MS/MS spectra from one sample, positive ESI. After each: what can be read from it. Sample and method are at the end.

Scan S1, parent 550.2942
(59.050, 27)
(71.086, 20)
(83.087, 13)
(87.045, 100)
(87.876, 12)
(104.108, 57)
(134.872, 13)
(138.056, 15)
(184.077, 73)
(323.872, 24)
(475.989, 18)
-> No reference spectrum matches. Candidate ion formulas, none certain: C36H40NO4+ 0.12. By mass alone: 138.056 C7H8NO2+, 104.108 C5H14NO+, 87.045 C4H7O2+, 71.086 C5H11+, 59.050 C3H7O+. Often a marker: 104.108 (choline); isomers are possible. Observed at 6.0 min.

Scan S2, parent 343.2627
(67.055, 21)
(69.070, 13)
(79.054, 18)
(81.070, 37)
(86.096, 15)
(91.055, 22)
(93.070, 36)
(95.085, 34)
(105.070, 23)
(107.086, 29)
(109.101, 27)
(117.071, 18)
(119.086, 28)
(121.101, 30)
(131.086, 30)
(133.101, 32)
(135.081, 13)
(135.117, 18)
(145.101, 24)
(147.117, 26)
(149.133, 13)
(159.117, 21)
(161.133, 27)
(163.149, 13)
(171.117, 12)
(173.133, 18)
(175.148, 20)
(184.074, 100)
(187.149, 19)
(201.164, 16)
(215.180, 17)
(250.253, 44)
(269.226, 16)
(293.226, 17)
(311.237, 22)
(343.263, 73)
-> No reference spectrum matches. No formula scored well. Losses from the precursor: CH4O to 311.237. By mass alone: 173.133 C13H17+, 171.117 C13H15+, 163.149 C12H19+, 161.133 C12H17+, 159.117 C12H15+, 149.133 C11H17+, 147.117 C11H15+, 145.101 C11H13+, 135.117 C10H15+, 133.101 C10H13+, 131.086 C10H11+, 121.101 C9H13+, 119.086 C9H11+, 109.101 C8H13+, 107.086 C8H11+, 105.070 C8H9+, 95.085 C7H11+, 93.070 C7H9+, 91.055 C7H7+, 86.096 C5H12N+, 81.070 C6H9+, 79.054 C6H7+, 69.070 C5H9+, 67.055 C5H7+. Often a marker: 91.055 (benzyl or tropylium); isomers are possible. Observed at 5.9 min.

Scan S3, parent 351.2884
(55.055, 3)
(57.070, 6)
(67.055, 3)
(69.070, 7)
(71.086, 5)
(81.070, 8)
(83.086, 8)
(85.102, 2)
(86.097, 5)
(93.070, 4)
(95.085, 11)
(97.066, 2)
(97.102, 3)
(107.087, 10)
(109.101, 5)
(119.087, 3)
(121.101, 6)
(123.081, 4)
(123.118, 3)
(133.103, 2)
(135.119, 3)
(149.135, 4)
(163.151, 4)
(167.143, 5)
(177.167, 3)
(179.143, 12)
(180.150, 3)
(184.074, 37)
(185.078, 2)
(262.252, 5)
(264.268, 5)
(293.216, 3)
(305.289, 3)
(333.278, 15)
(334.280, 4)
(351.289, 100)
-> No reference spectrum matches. No formula scored well. Losses from the precursor: H2O to 333.278. By mass alone: 121.101 C9H13+, 109.101 C8H13+, 97.102 C7H13+, 97.066 C6H9O+, 95.085 C7H11+, 93.070 C7H9+, 86.097 C5H12N+, 85.102 C6H13+, 83.086 C6H11+, 81.070 C6H9+, 71.086 C5H11+, 69.070 C5H9+, 67.055 C5H7+, 57.070 C4H9+, 55.055 C4H7+. Observed at 5.8 min.

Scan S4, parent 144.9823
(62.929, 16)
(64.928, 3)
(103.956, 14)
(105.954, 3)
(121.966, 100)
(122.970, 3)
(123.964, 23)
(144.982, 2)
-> Likely inorganic or metal-containing ion. Observed at 5.8 min.

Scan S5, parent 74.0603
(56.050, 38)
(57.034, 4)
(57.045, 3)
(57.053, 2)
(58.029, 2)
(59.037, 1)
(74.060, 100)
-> Ion C3H8NO+, likely [M+H]+ of C3H7NO; structure open. Observed at 5.8 min.
Ranked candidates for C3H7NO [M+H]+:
  Aminoacetone, CC(=O)CN, p=0.42
  Acetone oxime, CC(C)=NO, p=0.06
  N-Methylacetamide, CNC(C)=O, p=0.03
  3-Aminopropanal, NCCC=O, p=0.03
  other, p=0.46
Peak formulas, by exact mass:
  56.050 = C3H6N+
  57.034 = C3H5O+
  58.029 = C2H4NO+
  74.060 = precursor

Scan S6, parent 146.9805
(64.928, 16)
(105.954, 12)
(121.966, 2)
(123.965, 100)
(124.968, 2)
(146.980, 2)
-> Reads as magnesium adduct ion (MgC2H4N2O2Cl+). Observed at 5.9 min.

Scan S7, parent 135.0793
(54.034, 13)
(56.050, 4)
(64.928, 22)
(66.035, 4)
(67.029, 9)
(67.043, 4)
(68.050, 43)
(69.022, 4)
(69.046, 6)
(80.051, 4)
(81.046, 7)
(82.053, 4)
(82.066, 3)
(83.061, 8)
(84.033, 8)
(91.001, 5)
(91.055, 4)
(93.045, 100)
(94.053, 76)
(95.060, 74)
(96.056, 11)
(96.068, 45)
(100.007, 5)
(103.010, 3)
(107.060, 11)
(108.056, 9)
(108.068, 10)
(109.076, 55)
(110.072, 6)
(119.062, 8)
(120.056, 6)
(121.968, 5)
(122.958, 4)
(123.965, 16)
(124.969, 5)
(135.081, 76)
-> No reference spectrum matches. No formula scored well. By mass alone: 107.060 C6H7N2+, 95.060 C5H7N2+, 93.045 C5H5N2+, 83.061 C4H7N2+, 81.046 C4H5N2+, 69.046 C3H5N2+, 68.050 C4H6N+, 67.029 C3H3N2+. Observed at 6.0 min.

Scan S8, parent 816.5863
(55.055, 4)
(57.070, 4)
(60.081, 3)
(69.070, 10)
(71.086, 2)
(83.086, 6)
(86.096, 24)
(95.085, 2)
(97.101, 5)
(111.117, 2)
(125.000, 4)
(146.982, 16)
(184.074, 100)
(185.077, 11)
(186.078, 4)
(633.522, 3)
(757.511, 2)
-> Best ion formula, uncertain: C46H84NNaO7P+. Observed at 5.6 min.
Peak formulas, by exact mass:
  55.055 = C4H7+
  69.070 = C5H9+
  83.086 = C6H11+
  86.096 = C5H12N+
  97.101 = C7H13+
  146.982 = C2H5NaO4P+

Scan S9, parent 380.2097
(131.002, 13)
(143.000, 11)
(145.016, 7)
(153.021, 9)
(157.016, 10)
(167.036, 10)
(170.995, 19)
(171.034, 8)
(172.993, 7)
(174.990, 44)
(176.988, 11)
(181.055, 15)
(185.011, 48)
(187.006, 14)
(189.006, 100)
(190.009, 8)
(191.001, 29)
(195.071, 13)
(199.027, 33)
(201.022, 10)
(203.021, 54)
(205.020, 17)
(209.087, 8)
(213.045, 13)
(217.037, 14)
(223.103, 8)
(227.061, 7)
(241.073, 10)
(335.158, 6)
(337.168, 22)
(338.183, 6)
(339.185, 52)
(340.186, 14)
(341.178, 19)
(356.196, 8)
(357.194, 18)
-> Likely metal adduct ion. Observed at 5.7 min.

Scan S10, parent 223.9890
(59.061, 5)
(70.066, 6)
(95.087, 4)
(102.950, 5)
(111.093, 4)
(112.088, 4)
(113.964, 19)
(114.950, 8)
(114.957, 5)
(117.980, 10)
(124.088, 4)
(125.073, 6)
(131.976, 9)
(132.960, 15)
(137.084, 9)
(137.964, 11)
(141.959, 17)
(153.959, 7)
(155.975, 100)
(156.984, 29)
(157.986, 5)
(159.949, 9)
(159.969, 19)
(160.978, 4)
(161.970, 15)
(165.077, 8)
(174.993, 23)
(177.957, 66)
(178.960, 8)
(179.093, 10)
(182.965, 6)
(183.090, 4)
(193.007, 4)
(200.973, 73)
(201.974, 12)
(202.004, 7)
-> Likely inorganic or metal-containing ion. Observed at 6.0 min.

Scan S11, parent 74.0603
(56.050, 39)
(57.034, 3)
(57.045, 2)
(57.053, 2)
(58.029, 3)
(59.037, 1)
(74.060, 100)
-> Ion C3H8NO+, likely [M+H]+ of C3H7NO; structure open. Observed at 5.9 min.
Ranked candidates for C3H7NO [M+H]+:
  Aminoacetone, CC(=O)CN, p=0.42
  Acetone oxime, CC(C)=NO, p=0.06
  N-Methylacetamide, CNC(C)=O, p=0.03
  3-Aminopropanal, NCCC=O, p=0.03
  other, p=0.46
Peak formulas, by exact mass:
  56.050 = C3H6N+
  57.034 = C3H5O+
  58.029 = C2H4NO+
  74.060 = precursor

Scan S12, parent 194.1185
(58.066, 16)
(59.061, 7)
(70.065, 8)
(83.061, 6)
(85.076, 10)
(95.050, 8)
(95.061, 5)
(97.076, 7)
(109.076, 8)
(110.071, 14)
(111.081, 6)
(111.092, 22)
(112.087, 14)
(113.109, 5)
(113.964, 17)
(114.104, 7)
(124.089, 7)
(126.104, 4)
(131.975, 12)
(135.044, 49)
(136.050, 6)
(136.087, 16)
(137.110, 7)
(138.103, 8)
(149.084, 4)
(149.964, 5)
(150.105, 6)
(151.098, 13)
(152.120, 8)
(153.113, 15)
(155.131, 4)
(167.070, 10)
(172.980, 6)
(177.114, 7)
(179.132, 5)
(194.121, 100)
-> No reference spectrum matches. No formula scored well. Losses from the precursor: C3H9N to 135.044. By mass alone: 95.050 C6H7O+, 85.076 C4H9N2+, 70.065 C4H8N+, 59.061 C2H7N2+, 58.066 C3H8N+. Often a marker: 70.065 (proline immonium); isomers are possible. Observed at 5.9 min.

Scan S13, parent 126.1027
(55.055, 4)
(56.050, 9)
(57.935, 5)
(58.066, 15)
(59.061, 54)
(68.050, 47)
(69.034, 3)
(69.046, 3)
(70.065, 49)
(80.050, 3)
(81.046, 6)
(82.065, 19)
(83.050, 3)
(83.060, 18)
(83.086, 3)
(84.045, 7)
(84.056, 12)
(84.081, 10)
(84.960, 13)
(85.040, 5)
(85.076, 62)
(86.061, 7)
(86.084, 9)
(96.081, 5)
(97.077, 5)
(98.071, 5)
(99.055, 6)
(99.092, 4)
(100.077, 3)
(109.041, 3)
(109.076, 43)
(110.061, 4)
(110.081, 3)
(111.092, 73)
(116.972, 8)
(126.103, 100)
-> Ion formula C6H12N3+; adduct and structure open. Observed at 5.6 min.
Peak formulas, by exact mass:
  55.055 = C4H7+
  56.050 = C3H6N+
  58.066 = C3H8N+
  59.061 = C2H7N2+
  68.050 = C4H6N+
  70.065 = C4H8N+
  80.050 = C5H6N+
  81.046 = C4H5N2+
  82.065 = C5H8N+
  83.060 = C4H7N2+
  84.056 = C3H6N3+
  84.081 = C5H10N+
  85.076 = C4H9N2+
  97.077 = C5H9N2+
  98.071 = C4H8N3+
  99.092 = C5H11N2+
  109.076 = C6H9N2+
  126.103 = precursor

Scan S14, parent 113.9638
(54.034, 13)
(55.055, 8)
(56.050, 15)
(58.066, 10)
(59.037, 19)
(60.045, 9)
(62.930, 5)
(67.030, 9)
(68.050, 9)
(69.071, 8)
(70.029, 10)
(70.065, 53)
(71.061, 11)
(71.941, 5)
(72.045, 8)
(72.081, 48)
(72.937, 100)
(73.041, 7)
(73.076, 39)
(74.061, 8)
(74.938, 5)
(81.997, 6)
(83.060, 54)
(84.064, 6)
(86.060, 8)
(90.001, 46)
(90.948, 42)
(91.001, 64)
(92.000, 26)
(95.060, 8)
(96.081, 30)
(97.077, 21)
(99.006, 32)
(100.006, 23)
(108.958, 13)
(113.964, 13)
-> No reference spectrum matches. No formula scored well. Observed at 5.6 min.

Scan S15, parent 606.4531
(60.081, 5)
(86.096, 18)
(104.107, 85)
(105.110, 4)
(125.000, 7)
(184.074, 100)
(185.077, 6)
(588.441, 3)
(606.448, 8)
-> Probably LPC 24:1, C32H64NO7P, as [M+H]+. Observed at 5.8 min.
Peak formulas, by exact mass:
  60.081 = C3H10N+
  86.096 = C5H12N+
  104.107 = C5H14NO+
  125.000 = C2H6O4P+
  184.074 = C5H15NO4P+
  606.448 = precursor

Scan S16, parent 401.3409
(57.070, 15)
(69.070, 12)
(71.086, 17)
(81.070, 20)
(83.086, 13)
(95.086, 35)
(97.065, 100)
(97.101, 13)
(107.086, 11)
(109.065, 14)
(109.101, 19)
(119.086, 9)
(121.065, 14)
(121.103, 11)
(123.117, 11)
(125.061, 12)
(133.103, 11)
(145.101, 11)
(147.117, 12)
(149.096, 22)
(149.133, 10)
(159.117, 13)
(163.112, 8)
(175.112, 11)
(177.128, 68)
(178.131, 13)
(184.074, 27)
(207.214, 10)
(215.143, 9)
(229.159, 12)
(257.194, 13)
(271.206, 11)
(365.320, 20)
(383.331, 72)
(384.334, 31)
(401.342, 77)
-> [M+H]+ of C27H44O2; best candidate, uncertain: 7-alpha-hydroxy-4-cholesten-3-one, CC(C)CCCC(C)C1CCC2C3C(O)CC4=CC(=O)CCC4(C)C3CCC12C. Observed at 6.0 min.
Ranked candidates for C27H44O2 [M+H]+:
  7-alpha-hydroxy-4-cholesten-3-one, CC(C)CCCC(C)C1CCC2C3C(O)CC4=CC(=O)CCC4(C)C3CCC12C, p=0.52
  CC(C)CCCC(C)C1CC(O)C2C3CC=C4CC(=O)CCC4(C)C3CCC12C, p=0.08
  CC(C)CCCC(C)C1CCC2C3CC(O)C4=CC(=O)CCC4(C)C3CCC12C, p=0.06
  CC(C)CCCC(C)C1CCC2C3CCC4=CC(=O)CCC4(C)C3C(O)CC12C, p=0.05
  CC(C)CCCC(C)C1CCC2C3CCC4=CC(=O)CC(O)C4(C)C3CCC12C, p=0.04
  other, p=0.25
Peak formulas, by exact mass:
  57.070 = C4H9+
  69.070 = C5H9+
  71.086 = C5H11+
  81.070 = C6H9+
  83.086 = C6H11+
  95.086 = C7H11+
  97.065 = C6H9O+
  97.101 = C7H13+
  107.086 = C8H11+
  109.065 = C7H9O+
  109.101 = C8H13+
  119.086 = C9H11+
  121.065 = C8H9O+
  123.117 = C9H15+
  145.101 = C11H13+
  147.117 = C11H15+
  149.096 = C10H13O+
  149.133 = C11H17+
  159.117 = C12H15+
  163.112 = C11H15O+
  175.112 = C12H15O+
  177.128 = C12H17O+
  215.143 = C15H19O+
  229.159 = C16H21O+
  271.206 = C19H27O+
  365.320 = C27H41+
  383.331 = C27H43O+
  401.342 = precursor

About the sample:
Organism or sample type: Mus musculus
Acquired on: Q-Exactive
Preparation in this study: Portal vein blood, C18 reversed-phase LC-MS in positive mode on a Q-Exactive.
This injection: treatment: intermittent hypoxia (IHH); medium: high-fat diet; time: 6 weeks; material: portal vein blood; latitude and longitude as deposited: 32.84 N, 117.26 W; genotype: LDLR knockout; method: C18 reversed-phase, positive mode, Q-Exactive
Study: Mouse Blood Metabolites
